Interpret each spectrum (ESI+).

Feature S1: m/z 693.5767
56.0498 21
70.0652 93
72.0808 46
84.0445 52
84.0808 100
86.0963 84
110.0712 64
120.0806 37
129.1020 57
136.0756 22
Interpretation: Formula candidates: C41H77N2O6+, score 0.53. Assuming C41H77N2O6+: fragment formulas: 136.0756 C8H10NO+, 129.1020 C6H13N2O+, 120.0806 C8H10N+, 86.0963 C5H12N+, 84.0808 C5H10N+, 84.0445 C4H6NO+, 72.0808 C4H10N+, 70.0652 C4H8N+, 56.0498 C3H6N+. Elutes at 6.1 min.

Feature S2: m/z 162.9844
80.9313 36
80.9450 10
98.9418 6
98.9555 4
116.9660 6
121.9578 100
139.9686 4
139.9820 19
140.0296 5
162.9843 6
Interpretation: Reads as inorganic or metal-containing ion. Elutes at 6.1 min.

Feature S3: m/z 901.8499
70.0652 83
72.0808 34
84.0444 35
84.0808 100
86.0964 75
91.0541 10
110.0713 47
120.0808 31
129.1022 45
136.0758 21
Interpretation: By mass alone: 136.0758 C8H10NO+, 129.1022 C6H13N2O+, 120.0808 C8H10N+, 110.0713 C5H8N3+, 91.0541 C7H7+, 86.0964 C5H12N+, 84.0808 C5H10N+, 84.0444 C4H6NO+, 72.0808 C4H10N+, 70.0652 C4H8N+. Elutes at 6.0 min.

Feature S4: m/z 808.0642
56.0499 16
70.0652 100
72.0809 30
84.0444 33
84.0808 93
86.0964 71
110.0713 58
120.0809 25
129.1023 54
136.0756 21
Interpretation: By mass alone: 136.0756 C8H10NO+, 129.1023 C6H13N2O+, 120.0809 C8H10N+, 110.0713 C5H8N3+, 86.0964 C5H12N+, 84.0808 C5H10N+, 84.0444 C4H6NO+, 72.0809 C4H10N+, 70.0652 C4H8N+, 56.0499 C3H6N+. Elutes at 6.2 min.

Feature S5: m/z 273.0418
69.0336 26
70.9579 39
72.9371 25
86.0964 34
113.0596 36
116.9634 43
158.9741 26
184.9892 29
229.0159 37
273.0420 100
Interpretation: Probably not a sample metabolite as such: iron adduct ion, FeC10H17O5+. Elutes at 6.5 min.

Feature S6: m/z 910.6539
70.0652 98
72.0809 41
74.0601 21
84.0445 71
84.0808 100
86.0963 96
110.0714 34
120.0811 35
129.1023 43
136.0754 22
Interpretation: By mass alone: 136.0754 C8H10NO+, 129.1023 C6H13N2O+, 120.0811 C8H10N+, 110.0714 C5H8N3+, 86.0963 C5H12N+, 84.0808 C5H10N+, 84.0445 C4H6NO+, 74.0601 C3H8NO+, 72.0809 C4H10N+, 70.0652 C4H8N+. Elutes at 5.9 min.

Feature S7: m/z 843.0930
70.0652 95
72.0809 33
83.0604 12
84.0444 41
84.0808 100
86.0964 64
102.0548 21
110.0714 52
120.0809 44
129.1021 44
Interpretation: By mass alone: 129.1021 C6H13N2O+, 120.0809 C8H10N+, 110.0714 C5H8N3+, 102.0548 C4H8NO2+, 86.0964 C5H12N+, 84.0808 C5H10N+, 84.0444 C4H6NO+, 83.0604 C4H7N2+, 72.0809 C4H10N+, 70.0652 C4H8N+. Elutes at 6.3 min.

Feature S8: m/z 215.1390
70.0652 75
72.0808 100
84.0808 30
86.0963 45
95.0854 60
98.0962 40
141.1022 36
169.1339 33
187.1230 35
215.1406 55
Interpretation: Mass differences fit CH2O2 to 169.1339, C5H7NO3 to 86.0963. Formula candidates: C10H19N2O3+, score 0.88. If right, neutral C10H18N2O3, [M+H]+. Assuming C10H19N2O3+: assigned ions: 169.1339 C9H17N2O+, 141.1022 C7H13N2O+, 98.0962 C6H12N+, 95.0854 C7H11+, 86.0963 C5H12N+, 84.0808 C5H10N+, 72.0808 C4H10N+, 70.0652 C4H8N+. Elutes at 7.1 min.

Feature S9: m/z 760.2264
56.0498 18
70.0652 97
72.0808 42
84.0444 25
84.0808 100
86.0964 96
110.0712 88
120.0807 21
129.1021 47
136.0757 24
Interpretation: By mass alone: 136.0757 C8H10NO+, 129.1021 C6H13N2O+, 120.0807 C8H10N+, 110.0712 C5H8N3+, 86.0964 C5H12N+, 84.0808 C5H10N+, 84.0444 C4H6NO+, 72.0808 C4H10N+, 70.0652 C4H8N+, 56.0498 C3H6N+. Elutes at 6.1 min.

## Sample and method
Instrument: Q Exactive
Run type: pooled QC
Method: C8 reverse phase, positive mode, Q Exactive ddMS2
Project: Mice GIMap Small-Intestine Positive
Accession: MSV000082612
